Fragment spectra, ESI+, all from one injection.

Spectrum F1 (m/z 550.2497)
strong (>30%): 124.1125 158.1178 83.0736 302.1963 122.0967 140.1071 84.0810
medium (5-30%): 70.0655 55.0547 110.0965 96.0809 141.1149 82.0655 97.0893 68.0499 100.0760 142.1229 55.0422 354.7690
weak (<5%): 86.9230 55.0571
Candidate ion formulas, none certain: C24H40NO13+ 0.85. If C24H40NO13+: fragment formulas: 302.1963 C15H28NO5+, 158.1178 C8H16NO2+, 55.0547 C4H7+. Retention time: 794 s.

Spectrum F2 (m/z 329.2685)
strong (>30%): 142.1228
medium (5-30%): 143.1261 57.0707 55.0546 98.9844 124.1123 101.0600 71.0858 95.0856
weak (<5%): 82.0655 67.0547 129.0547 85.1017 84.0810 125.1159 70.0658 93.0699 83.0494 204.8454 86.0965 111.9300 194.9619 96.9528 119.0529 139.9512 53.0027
Fragments with one fitting formula: 124.1123 C8H14N+, 101.0600 C5H9O2+, 95.0856 C7H11+, 71.0858 C5H11+, 55.0546 C4H7+. Retention time: 810 s.

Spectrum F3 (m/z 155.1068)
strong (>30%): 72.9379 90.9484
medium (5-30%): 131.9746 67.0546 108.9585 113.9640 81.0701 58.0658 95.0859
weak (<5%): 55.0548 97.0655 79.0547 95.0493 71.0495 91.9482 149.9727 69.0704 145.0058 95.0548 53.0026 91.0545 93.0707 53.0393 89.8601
Ion C9H15O2+, likely [M+H]+ of C9H14O2; structure open. Some main peaks are unassigned, so the spectrum may be mixed. Retention time: 905 s.

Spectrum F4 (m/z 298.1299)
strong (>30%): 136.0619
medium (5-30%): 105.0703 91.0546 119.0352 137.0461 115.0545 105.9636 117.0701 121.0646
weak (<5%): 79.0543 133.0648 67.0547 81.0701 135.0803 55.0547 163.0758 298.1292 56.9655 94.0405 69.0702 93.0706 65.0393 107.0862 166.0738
Candidate ion formulas, none certain: C15H16N5O2+ 0.64. If right, neutral C15H15N5O2, [M+H]+. If C15H16N5O2+: main product ions: 137.0461 C5H5N4O+, 136.0619 C5H6N5+, 121.0646 C8H9O+, 119.0352 C5H3N4+, 117.0701 C9H9+, 115.0545 C9H7+, 105.0703 C8H9+, 91.0546 C7H7+, 79.0543 C6H7+. Retention time: 823 s.

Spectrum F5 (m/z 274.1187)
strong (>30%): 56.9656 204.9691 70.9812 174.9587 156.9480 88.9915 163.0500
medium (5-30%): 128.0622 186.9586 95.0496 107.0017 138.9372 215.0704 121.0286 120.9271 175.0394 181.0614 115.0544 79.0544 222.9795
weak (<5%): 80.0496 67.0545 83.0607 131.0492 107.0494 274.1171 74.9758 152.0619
Precursor loses C6H10O4 to 128.0622. Fragments with one fitting formula: 115.0544 C9H7+, 95.0496 C6H7O+, 79.0544 C6H7+. Retention time: 835 s.

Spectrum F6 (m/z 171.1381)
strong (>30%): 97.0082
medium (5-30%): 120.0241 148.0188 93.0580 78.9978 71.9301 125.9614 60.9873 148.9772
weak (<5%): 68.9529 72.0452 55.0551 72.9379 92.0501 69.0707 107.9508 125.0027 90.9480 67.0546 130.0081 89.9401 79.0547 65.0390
Ion C10H19O2+, likely [M+H]+ of C10H18O2; structure open. Some main peaks are unassigned, so the spectrum may be mixed. Retention time: 812 s.

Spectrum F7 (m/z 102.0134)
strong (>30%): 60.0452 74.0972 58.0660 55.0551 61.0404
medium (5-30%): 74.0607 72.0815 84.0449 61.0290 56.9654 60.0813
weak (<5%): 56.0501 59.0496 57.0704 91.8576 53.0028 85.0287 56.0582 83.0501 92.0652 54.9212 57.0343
No confident match or formula. Retention time: 923 s.

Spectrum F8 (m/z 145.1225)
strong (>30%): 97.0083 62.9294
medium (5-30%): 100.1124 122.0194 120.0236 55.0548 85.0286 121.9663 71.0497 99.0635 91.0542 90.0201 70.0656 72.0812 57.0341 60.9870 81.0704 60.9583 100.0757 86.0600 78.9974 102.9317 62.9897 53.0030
Ion C8H17O2+, likely [M+H]+ of C8H16O2; structure open. Some main peaks are unassigned, so the spectrum may be mixed. Retention time: 831 s.

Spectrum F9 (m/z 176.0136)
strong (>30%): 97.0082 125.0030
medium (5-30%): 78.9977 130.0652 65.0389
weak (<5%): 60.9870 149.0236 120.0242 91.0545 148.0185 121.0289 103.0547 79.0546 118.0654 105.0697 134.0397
No annotation. Retention time: 801 s.

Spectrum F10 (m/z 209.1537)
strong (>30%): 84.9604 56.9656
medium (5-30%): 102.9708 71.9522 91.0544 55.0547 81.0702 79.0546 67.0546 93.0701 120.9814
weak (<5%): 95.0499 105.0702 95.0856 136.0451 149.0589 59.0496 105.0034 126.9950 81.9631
Best ion formula, uncertain: C13H21O2+. Some main peaks are unassigned, so the spectrum may be mixed. Retention time: 774 s.

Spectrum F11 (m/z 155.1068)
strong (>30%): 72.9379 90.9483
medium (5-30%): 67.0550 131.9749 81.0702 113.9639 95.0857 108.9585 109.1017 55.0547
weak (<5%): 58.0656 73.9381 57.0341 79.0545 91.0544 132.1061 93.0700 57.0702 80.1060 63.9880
Ion C9H15O2+, likely [M+H]+ of C9H14O2; structure open. Some main peaks are unassigned, so the spectrum may be mixed. Retention time: 870 s.

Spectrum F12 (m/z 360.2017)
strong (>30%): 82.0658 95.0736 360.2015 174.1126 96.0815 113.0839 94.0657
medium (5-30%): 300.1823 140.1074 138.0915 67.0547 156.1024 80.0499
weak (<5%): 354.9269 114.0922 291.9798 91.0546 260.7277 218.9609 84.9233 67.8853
Precursor loses C2H4O2 to 300.1823. Candidate ion formulas, none certain: C17H30NO7+ 0.79. If C17H30NO7+: fragment formulas: 300.1823 C15H26NO5+, 174.1126 C8H16NO3+, 156.1024 C8H14NO2+, 67.0547 C5H7+. Retention time: 827 s.

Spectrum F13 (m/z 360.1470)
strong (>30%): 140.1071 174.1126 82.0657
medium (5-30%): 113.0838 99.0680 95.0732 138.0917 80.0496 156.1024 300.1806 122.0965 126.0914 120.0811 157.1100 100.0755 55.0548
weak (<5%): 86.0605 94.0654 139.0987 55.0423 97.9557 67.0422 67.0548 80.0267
Candidate ion formulas, none certain: C16H26NO6S+ 0.53. If C16H26NO6S+: assigned ions: 300.1806 C15H26NO5+, 174.1126 C8H16NO3+, 156.1024 C8H14NO2+, 140.1071 C8H14NO+, 138.0917 C8H12NO+, 126.0914 C7H12NO+, 122.0965 C8H12N+, 120.0811 C8H10N+, 100.0755 C5H10NO+, 94.0654 C6H8N+, 86.0605 C4H8NO+, 82.0657 C5H8N+, 80.0496 C5H6N+, 55.0548 C4H7+. Retention time: 772 s.

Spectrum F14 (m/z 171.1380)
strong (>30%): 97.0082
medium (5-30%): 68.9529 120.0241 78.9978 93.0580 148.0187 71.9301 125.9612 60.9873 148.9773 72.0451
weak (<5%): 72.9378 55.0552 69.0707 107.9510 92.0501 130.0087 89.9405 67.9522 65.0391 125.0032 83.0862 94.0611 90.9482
Ion C10H19O2+, likely [M+H]+ of C10H18O2; structure open. Some main peaks are unassigned, so the spectrum may be mixed. Retention time: 786 s.

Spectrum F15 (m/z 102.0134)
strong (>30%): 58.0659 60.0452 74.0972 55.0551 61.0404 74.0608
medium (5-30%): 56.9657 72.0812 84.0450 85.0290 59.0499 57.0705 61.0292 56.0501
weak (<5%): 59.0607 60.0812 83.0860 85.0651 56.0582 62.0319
No annotation. Retention time: 848 s.

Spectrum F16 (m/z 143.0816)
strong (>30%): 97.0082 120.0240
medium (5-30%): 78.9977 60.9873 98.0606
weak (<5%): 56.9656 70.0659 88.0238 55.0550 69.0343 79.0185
Best ion formula, uncertain: C6H11N2O2+. Some main peaks are unassigned, so the spectrum may be mixed. Retention time: 899 s.

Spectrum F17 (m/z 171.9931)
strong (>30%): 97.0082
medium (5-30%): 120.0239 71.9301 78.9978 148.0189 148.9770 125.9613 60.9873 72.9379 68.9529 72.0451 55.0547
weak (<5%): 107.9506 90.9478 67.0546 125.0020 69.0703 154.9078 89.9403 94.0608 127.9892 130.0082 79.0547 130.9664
Unassigned. Retention time: 817 s.

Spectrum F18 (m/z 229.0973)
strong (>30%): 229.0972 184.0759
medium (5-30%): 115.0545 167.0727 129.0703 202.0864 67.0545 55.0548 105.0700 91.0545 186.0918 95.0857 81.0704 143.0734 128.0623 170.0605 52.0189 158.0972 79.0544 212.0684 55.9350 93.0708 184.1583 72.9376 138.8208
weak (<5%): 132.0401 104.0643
The ion at 115.0545 would be the monomer if this is a proton-bound dimer. Precursor loses HCN to 202.0864, HNCO to 186.0918, CH3NO to 184.0759. Fragments with one fitting formula: 158.0972 C11H12N+, 129.0703 C10H9+, 115.0545 C9H7+, 105.0700 C8H9+, 95.0857 C7H11+, 91.0545 C7H7+, 81.0704 C6H9+, 79.0544 C6H7+, 67.0545 C5H7+, 55.0548 C4H7+. Possible markers: 91.0545 (benzyl or tropylium). Retention time: 927 s.

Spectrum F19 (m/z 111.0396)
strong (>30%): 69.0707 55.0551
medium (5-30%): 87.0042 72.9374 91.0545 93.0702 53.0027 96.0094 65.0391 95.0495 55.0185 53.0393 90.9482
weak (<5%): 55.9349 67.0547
Unknown. Retention time: 909 s.

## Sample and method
Instrument: Thermo-Fisher Q-Orbitrap MS/MS
Preparation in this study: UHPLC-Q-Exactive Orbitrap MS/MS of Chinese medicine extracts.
Study: B metadata-massive datasets upload-2021-11-1
MassIVE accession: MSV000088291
